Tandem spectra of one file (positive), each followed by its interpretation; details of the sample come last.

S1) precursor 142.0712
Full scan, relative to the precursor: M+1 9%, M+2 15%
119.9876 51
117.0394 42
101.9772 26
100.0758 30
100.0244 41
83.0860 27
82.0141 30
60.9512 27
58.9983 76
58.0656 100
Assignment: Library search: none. No formula scored well. Losses from the precursor: C3H6 to 100.0244. RT = 359 s Energy setting: 40.

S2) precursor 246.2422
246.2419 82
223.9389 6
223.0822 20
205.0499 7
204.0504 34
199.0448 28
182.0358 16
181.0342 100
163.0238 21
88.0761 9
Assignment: Ion formula C14H32NO2+; adduct and structure open. Much of the strong signal is not assigned to this ion. The spectrum may be mixed. RT = 359 s Energy setting: 40.

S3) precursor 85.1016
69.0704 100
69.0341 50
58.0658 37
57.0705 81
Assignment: Tentative composition C6H13+. The spectrum may be mixed. RT = 360 s Energy setting: 40.
Peak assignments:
69.0704: C5H9+ (loss of CH4)
57.0705: C4H9+ (loss of C2H4)

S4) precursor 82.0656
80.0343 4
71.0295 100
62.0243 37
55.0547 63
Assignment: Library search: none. No formula scored well. Losses from the precursor: HCN to 55.0547. Fragments with one fitting formula: 55.0547 C4H7+. The spectrum may be mixed. RT = 360 s Energy setting: 40.

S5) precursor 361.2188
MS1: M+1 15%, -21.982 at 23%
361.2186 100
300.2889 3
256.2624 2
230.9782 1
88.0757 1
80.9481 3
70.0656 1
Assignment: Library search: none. No formula scored well. Fragments with one fitting formula: 88.0757 C4H10NO+, 70.0656 C4H8N+. RT = 360 s Energy setting: 40.

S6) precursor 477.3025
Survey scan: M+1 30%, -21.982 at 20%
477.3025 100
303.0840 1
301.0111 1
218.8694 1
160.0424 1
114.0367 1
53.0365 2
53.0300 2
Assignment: Ion formula C22H46NaO9+; adduct and structure open. This ion alone may not settle the call. RT = 360 s Energy setting: 40.

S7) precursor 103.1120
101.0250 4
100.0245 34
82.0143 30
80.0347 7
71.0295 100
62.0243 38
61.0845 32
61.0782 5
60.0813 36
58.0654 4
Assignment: Tentative composition C6H15O+. This ion alone may not settle the call. Much of the strong signal is not assigned to this ion. The spectrum may be mixed. RT = 360 s Energy setting: 40.

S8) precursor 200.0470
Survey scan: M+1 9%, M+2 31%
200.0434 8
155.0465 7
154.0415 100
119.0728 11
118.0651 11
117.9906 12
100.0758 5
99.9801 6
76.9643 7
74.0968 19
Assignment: Tentatively Fenclonine, NC(Cc1ccc(Cl)cc1)C(=O)O (C9H10ClNO2, [M+H]+). RT = 360 s Energy setting: 40.
Peak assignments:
154.0415: C8H9ClN+ (loss of CH2O2)
119.0728: C8H9N+•
118.0651: C8H8N+ (loss of CH3ClO2)
100.0758: C5H10NO+ (loss of C4HClO)
Candidates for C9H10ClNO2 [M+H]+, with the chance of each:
Fenclonine, NC(Cc1ccc(Cl)cc1)C(=O)O 53%
2-Chloro-phenylalanine, NC(Cc1ccccc1Cl)C(=O)O 7%
3-chloro-phenylalanine, NC(Cc1cccc(Cl)c1)C(=O)O 5%
none of these 35%

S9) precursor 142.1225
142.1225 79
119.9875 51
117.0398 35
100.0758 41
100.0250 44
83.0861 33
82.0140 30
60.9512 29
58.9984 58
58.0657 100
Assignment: Ion formula C8H16NO+; adduct and structure open. This scan alone may not settle the call. Much of the strong signal is not assigned to this ion. The spectrum may be mixed. RT = 360 s Energy setting: 40.

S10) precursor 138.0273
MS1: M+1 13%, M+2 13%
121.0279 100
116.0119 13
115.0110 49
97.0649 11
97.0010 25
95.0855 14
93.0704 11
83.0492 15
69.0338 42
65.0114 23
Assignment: Probably not a sample metabolite as such: magnesium adduct ion, MgC4H6N2O2+. This scan alone may not settle the call. RT = 360 s Energy setting: 40.

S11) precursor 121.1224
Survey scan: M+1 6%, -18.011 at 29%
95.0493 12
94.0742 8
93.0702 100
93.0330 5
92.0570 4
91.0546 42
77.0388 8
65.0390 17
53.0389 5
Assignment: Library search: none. No formula scored well. RT = 360 s Energy setting: 40.

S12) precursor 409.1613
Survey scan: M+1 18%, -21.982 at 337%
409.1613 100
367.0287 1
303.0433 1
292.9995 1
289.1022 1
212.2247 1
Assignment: Ion formula C22H26NaO6+; adduct and structure open. This ion alone may not settle the call. RT = 360 s Energy setting: 40.

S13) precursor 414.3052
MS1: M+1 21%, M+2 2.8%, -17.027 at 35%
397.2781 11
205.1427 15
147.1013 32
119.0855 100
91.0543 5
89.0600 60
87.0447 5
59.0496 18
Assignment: Ion C19H44NO8+, likely [M+NH4]+ of C19H40O8; structure open. RT = 361 s Energy setting: 40.
Peak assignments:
205.1427: C10H21O4+
147.1013: C7H15O3+
119.0855: C9H11+
91.0543: C7H7+
89.0600: C4H9O2+
87.0447: C4H7O2+
59.0496: C3H7O+

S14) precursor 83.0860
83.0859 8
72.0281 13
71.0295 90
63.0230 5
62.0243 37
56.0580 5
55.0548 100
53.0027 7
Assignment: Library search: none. No formula scored well. Losses from the precursor: C2H4 to 55.0548. Fragments with one fitting formula: 55.0548 C4H7+. The spectrum may be mixed. RT = 361 s Energy setting: 40.

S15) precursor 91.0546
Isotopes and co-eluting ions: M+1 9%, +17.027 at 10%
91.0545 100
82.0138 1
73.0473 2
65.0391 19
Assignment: Tentative composition C7H7+. RT = 361 s Energy setting: 40.
Peak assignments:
91.0545: C7H7+ (precursor)
65.0391: C5H5+ (loss of C2H2)

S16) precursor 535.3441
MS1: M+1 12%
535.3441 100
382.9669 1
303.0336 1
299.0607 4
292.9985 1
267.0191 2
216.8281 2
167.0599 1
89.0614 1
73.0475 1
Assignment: Ion formula C25H52NaO10+; adduct and structure open. This ion alone may not settle the call. RT = 361 s Energy setting: 40.

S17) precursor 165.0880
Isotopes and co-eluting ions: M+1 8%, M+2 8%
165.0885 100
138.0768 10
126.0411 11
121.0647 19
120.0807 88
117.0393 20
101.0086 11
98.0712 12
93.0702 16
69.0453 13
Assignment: Tentative composition C6H9N6+. The call may need more than this one scan. Much of the strong signal is not assigned to this ion. RT = 361 s Energy setting: 40.

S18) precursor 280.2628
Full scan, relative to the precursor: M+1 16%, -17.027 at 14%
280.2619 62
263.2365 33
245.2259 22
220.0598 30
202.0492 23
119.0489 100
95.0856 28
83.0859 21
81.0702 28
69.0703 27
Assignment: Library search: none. Candidate ion formulas, none certain: C18H34NO+ (score 0.84, explains 73%). Top candidate: [M+H]+ of C18H33NO. Assuming C18H34NO+: fragments: 263.2365 C18H31O+, 245.2259 C18H29+, 95.0856 C7H11+, 83.0859 C6H11+, 81.0702 C6H9+, 69.0703 C5H9+. Losses from the precursor: NH3 to 263.2365, H2O + NH3 to 245.2259. RT = 361 s Energy setting: 40.

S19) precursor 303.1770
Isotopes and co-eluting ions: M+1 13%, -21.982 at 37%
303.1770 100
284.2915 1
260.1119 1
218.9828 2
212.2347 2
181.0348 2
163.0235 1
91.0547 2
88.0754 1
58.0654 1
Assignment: Tentative composition C13H28NaO6+. This ion alone may not settle the call. RT = 361 s Energy setting: 40.

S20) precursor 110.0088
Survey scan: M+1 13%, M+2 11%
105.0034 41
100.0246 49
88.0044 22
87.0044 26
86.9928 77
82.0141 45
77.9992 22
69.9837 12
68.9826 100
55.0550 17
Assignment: Probably not a sample metabolite as such: magnesium adduct ion, MgC3H4NO2+. RT = 361 s Energy setting: 40.

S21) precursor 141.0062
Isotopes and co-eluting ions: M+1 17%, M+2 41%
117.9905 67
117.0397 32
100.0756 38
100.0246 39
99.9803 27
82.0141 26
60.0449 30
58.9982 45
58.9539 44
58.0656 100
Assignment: Probably not a sample metabolite as such: magnesium adduct ion, MgC4H6N2Cl+. RT = 361 s Energy setting: 40.

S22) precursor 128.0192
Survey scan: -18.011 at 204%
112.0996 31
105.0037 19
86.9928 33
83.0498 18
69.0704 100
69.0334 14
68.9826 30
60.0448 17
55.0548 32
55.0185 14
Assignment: Probably not a sample metabolite as such: magnesium adduct ion, MgC3H6NO3+. RT = 361 s Energy setting: 40.

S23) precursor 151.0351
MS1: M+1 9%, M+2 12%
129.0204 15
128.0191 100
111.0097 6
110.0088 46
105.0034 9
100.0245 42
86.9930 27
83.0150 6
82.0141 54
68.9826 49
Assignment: Probably not a sample metabolite as such: magnesium adduct ion, MgC5H7N2O2+. RT = 362 s Energy setting: 40.

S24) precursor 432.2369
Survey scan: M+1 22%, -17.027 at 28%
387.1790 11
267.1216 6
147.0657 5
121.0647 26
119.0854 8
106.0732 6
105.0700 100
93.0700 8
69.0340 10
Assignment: Tentative composition C24H34NO6+. RT = 362 s Energy setting: 40.
Peak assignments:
147.0657: C6H11O4+
121.0647: C8H9O+
119.0854: C9H11+
105.0700: C8H9+
93.0700: C7H9+
69.0340: C4H5O+

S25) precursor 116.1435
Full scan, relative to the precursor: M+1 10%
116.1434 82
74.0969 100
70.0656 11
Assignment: Ion C7H18N+, likely [M+H]+ of C7H17N; structure open. RT = 362 s Energy setting: 40.
Peak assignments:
116.1434: C7H18N+ (precursor)
74.0969: C4H12N+ (loss of C3H6)

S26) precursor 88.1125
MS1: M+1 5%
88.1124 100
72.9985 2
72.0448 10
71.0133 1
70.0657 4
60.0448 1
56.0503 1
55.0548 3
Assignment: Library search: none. No formula scored well. RT = 362 s Energy setting: 40.

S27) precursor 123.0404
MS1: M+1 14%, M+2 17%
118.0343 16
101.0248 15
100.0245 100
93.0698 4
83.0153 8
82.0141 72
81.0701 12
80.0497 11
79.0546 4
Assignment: Probably not a sample metabolite as such: magnesium adduct ion, MgC4H7N2O+. RT = 362 s Energy setting: 40.

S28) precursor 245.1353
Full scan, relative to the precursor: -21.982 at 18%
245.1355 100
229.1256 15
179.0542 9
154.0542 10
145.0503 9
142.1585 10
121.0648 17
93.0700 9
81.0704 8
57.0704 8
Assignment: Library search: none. No formula scored well. Fragments with one fitting formula: 93.0700 C7H9+, 81.0704 C6H9+, 57.0704 C4H9+. RT = 362 s Energy setting: 40.

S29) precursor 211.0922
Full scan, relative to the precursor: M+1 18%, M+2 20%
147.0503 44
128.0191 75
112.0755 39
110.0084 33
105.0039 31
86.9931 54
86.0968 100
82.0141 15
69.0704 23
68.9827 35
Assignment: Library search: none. No formula scored well. Fragments with one fitting formula: 86.0968 C5H12N+, 69.0704 C5H9+. RT = 362 s Energy setting: 40.

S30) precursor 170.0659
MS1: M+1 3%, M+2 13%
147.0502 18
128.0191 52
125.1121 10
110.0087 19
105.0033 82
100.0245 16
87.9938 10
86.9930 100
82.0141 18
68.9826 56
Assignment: Probably not a sample metabolite as such: magnesium adduct ion, MgC6H12NO3+. RT = 362 s Energy setting: 40.

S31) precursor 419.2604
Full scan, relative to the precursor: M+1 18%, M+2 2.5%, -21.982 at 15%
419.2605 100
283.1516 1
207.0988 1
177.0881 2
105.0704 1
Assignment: Ion C19H40NaO8+, likely [M+Na]+ of C19H40O8; structure open. This ion alone may not settle the call. RT = 363 s Energy setting: 40.
Peak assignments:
419.2605: C19H40NaO8+ (precursor)
105.0704: C8H9+

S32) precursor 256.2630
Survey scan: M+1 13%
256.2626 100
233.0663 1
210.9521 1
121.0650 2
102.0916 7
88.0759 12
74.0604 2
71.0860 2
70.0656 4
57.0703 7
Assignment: Likely Palmitamide, CCCCCCCCCCCCCCCC(N)=O or a close isomer (C16H33NO, [M+H]+). RT = 363 s Energy setting: 40.
Peak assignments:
256.2626: C16H34NO+ (precursor)
102.0916: C5H12NO+ (loss of C11H22)
88.0759: C4H10NO+ (loss of C12H24)
74.0604: C3H8NO+ (loss of C13H26)
71.0860: C5H11+ (loss of C11H23NO)
70.0656: C4H8N+ (loss of C12H26O)
57.0703: C4H9+ (loss of C12H25NO)
Candidates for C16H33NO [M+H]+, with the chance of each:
Palmitamide, CCCCCCCCCCCCCCCC(N)=O 84%
none of these 16%

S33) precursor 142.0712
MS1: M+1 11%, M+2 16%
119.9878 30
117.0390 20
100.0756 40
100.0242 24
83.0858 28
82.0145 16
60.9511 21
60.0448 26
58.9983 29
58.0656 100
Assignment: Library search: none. No formula scored well. Losses from the precursor: C3H6 to 100.0242. RT = 363 s Energy setting: 40.

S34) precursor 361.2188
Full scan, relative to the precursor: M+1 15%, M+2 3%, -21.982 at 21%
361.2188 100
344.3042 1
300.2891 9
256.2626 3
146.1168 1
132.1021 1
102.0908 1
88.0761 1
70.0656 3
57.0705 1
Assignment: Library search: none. No formula scored well. Fragments with one fitting formula: 132.1021 C6H14NO2+, 88.0761 C4H10NO+, 70.0656 C4H8N+, 57.0705 C4H9+. RT = 363 s Energy setting: 40.

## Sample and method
Organism or sample type: Homo sapiens
Mass spectrometer: Thermo Q Exactive HF-X Orbitrap
Study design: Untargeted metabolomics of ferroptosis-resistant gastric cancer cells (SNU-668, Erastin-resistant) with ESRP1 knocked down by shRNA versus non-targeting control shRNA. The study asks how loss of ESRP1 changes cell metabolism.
Sample: genotype: ESRP1 knockdown (shRNA); strain: SNU-668 Erastin-resistant; method: positive ion mode; material: gastric cancer cells; treatment: Knockout
Project: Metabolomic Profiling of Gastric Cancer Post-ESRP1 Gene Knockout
